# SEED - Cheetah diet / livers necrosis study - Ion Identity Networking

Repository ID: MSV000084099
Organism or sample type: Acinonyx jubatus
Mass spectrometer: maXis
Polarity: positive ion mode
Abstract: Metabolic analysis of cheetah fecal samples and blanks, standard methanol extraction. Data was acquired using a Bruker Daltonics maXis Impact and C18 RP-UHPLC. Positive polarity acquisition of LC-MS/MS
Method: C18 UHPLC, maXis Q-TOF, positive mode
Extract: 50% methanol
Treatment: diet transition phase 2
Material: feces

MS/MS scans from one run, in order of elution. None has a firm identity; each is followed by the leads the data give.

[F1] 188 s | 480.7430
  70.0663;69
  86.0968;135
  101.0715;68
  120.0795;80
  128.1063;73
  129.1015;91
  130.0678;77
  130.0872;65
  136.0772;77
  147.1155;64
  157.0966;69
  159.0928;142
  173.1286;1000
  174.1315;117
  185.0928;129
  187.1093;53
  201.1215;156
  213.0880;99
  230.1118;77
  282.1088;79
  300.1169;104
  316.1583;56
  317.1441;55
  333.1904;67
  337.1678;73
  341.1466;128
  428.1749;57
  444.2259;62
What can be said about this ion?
By mass alone: 173.1286 C8H17N2O2+, 101.0715 C4H9N2O+, 86.0968 C5H12N+.

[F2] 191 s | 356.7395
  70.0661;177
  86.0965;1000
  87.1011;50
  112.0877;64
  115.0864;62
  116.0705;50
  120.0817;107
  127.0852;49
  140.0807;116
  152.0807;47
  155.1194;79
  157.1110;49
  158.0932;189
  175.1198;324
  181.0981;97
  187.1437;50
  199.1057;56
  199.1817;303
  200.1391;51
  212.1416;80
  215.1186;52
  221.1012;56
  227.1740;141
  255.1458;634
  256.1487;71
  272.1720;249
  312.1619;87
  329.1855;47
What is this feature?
By mass alone: 115.0864 C5H11N2O+, 86.0965 C5H12N+.

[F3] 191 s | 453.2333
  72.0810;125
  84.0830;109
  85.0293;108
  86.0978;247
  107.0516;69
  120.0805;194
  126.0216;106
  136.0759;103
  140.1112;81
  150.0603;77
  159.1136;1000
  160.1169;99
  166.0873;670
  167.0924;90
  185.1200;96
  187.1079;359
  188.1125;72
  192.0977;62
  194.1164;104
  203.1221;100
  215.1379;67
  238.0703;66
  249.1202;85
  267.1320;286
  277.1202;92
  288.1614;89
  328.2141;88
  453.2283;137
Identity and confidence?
By mass alone: 136.0759 C8H10NO+, 120.0805 C8H10N+, 72.0810 C4H10N+.

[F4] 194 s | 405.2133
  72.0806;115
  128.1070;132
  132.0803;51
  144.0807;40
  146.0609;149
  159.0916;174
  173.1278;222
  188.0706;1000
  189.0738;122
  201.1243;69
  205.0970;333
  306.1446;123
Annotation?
Likely CC(C)C(N)C(=O)NC(C(=O)NC(Cc1c[nH]c2ccccc12)C(=O)O)C(C)O or a close isomer (C20H28N4O5, [M+H]+). Class: Polypeptides. (p = 0.73).
Peaks: 72.0806 C4H10N+; 128.1070 C7H14NO+; 132.0803 C9H10N+; 144.0807 C10H10N+; 146.0609 C9H8NO+; 159.0916 C10H11N2+; 173.1278 C8H17N2O2+; 188.0706 C11H10NO2+; 201.1243 C9H17N2O3+; 205.0970 C11H13N2O2+; 306.1446 C15H20N3O4+
Chance of each structure for C20H28N4O5 [M+H]+: CC(C)C(N)C(=O)NC(C(=O)NC(Cc1c[nH]c2ccccc12)C(=O)O)C(C)O, p=73%; other, p=27%

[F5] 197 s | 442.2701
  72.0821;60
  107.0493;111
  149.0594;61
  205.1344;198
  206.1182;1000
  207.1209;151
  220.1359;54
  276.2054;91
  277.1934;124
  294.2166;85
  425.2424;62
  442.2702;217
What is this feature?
Ion C25H36N3O4+, likely [M+H]+ of C25H35N3O4; structure open. (p = 0.85).
Peaks: 107.0493 C7H7O+; 149.0594 C9H9O2+; 205.1344 C12H17N2O+; 206.1182 C12H16NO2+; 425.2424 C25H33N2O4+; 442.2702 precursor
Chance of each structure for C25H35N3O4 [M+H]+: NCCCCN(CCCNC(=O)CCc1ccc(O)cc1)C(=O)CCc1ccc(O)cc1 (in silico), p=11%; O=C(CCc1ccc(O)cc1)NCCCCNCCCNC(=O)CCc1ccc(O)cc1 (in silico), p=5%; other, p=84%

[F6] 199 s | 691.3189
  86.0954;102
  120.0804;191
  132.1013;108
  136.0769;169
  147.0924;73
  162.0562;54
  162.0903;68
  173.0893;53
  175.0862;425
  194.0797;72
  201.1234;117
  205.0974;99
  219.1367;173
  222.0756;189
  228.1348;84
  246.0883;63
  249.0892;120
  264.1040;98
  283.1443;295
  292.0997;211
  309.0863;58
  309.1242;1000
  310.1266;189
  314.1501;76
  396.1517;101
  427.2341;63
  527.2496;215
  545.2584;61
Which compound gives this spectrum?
Tentative composition C33H47N4O12+. (p = 0.71).
Peaks: 120.0804 C8H10N+; 132.1013 C6H14NO2+; 147.0924 C9H11N2+; 175.0862 C10H11N2O+; 201.1234 C9H17N2O3+; 205.0974 C11H13N2O2+; 219.1367 C12H17N3O+•; 222.0756 C11H12NO4+; 228.1348 C10H18N3O3+; 246.0883 C12H12N3O3+; 249.0892 C15H11N3O+•; 283.1443 C17H19N2O2+; 309.0863 C17H13N2O4+; 309.1242 C18H17N2O3+; 314.1501 C17H20N3O3+; 396.1517 C15H26NO11+

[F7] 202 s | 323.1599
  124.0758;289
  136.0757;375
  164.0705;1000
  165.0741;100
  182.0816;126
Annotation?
Tentative composition C16H23N2O5+. (p = 0.51).
Peaks: 124.0758 C7H10NO+; 136.0757 C8H10NO+; 164.0705 C9H10NO2+; 182.0816 C9H12NO3+

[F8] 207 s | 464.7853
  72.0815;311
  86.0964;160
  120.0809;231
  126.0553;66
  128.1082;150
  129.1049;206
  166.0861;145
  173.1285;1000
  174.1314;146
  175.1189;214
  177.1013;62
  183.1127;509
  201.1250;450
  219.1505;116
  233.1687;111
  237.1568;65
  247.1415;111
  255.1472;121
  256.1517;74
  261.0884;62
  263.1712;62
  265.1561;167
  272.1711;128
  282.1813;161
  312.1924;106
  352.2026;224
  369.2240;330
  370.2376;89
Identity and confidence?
By mass alone: 173.1285 C8H17N2O2+, 126.0553 C6H8NO2+, 120.0809 C8H10N+, 86.0964 C5H12N+.

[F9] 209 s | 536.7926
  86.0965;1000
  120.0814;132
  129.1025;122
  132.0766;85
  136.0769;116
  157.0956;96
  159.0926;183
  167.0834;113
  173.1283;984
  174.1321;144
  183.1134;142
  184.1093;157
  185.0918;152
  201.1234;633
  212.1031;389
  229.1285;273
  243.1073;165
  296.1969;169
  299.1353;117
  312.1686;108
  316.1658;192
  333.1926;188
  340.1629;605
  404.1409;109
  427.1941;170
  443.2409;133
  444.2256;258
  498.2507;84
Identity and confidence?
By mass alone: 173.1283 C8H17N2O2+, 129.1025 C6H13N2O+, 120.0814 C8H10N+, 86.0965 C5H12N+.

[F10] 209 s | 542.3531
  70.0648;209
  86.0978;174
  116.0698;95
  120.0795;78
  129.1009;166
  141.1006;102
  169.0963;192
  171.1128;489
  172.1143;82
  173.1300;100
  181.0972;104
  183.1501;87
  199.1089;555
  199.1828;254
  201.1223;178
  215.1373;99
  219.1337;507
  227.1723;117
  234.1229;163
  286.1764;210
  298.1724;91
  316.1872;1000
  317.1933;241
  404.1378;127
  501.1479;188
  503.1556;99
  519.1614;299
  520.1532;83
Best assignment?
By mass alone: 171.1128 C8H15N2O2+, 70.0648 C4H8N+.

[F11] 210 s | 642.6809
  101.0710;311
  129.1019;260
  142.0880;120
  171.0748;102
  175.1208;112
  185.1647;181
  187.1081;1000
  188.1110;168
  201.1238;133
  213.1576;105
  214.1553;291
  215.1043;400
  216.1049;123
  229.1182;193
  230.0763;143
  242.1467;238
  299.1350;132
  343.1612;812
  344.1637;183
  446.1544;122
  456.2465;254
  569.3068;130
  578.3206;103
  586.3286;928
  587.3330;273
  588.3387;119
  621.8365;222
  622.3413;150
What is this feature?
By mass alone: 129.1019 C6H13N2O+, 101.0710 C4H9N2O+.

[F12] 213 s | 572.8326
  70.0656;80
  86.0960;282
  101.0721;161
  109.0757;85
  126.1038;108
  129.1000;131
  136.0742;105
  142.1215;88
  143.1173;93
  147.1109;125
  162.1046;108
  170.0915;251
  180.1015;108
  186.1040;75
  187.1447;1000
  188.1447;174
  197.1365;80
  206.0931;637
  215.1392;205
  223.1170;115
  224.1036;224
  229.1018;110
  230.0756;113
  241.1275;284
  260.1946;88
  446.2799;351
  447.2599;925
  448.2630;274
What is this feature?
By mass alone: 109.0757 C6H9N2+, 86.0960 C5H12N+, 70.0656 C4H8N+.

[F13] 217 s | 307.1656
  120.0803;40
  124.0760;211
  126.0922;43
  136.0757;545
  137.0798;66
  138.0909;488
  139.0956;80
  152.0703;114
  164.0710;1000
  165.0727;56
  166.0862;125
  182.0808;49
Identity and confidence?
Composition C16H23N2O4+; not identified further. This scan alone may not settle the call. (p = 0.92).
Peaks: 120.0803 C8H10N+; 124.0760 C7H10NO+; 126.0922 C7H12NO+; 136.0757 C8H10NO+; 138.0909 C8H12NO+; 152.0703 C8H10NO2+; 164.0710 C9H10NO2+; 166.0862 C9H12NO2+; 182.0808 C9H12NO3+

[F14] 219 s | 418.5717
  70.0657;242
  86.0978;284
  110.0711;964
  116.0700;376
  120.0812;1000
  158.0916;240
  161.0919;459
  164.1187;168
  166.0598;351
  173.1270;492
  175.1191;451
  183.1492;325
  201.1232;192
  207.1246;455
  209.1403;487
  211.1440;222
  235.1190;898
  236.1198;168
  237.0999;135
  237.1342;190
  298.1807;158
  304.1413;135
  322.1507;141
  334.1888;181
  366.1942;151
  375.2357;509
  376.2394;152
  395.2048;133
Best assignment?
By mass alone: 164.1187 C9H14N3+, 161.0919 C6H13N2O3+, 120.0812 C8H10N+, 110.0711 C5H8N3+, 70.0657 C4H8N+.

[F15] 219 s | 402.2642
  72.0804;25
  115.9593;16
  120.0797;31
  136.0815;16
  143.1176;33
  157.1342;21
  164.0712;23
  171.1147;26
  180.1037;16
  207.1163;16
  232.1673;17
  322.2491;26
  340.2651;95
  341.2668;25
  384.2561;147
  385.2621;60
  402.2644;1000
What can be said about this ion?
Tentative composition C24H36NO4+.

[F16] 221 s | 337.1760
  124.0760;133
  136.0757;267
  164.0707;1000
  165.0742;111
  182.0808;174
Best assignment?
Tentative composition C17H25N2O5+. (p = 0.54).
Peaks: 124.0760 C7H10NO+; 136.0757 C8H10NO+; 164.0707 C9H10NO2+; 182.0808 C9H12NO3+

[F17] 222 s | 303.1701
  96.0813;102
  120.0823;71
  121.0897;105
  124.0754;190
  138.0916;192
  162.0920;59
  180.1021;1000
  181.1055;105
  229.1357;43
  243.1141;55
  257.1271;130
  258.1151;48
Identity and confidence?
Tentative composition C17H23N2O3+. (p = 0.53).
Peaks: 96.0813 C6H10N+; 124.0754 C7H10NO+; 138.0916 C8H12NO+; 162.0920 C10H12NO+; 180.1021 C10H14NO2+

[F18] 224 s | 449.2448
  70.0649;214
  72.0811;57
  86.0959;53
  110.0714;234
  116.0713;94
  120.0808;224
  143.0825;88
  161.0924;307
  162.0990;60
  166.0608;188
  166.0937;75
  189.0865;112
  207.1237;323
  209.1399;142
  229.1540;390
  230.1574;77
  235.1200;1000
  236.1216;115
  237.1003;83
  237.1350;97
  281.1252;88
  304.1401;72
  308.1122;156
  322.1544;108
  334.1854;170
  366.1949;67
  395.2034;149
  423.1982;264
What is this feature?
Likely magnesium adduct ion: MgC17H37N4O8+. (p = 0.81)

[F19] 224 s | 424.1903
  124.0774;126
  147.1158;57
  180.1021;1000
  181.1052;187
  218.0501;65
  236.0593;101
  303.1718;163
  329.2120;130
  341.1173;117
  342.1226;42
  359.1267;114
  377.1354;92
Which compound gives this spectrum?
Tentative composition C20H30N3O5S+. (p = 0.63).
Peaks: 180.1021 C10H14NO2+; 236.0593 C8H14NO5S+; 341.1173 C15H21N2O5S+
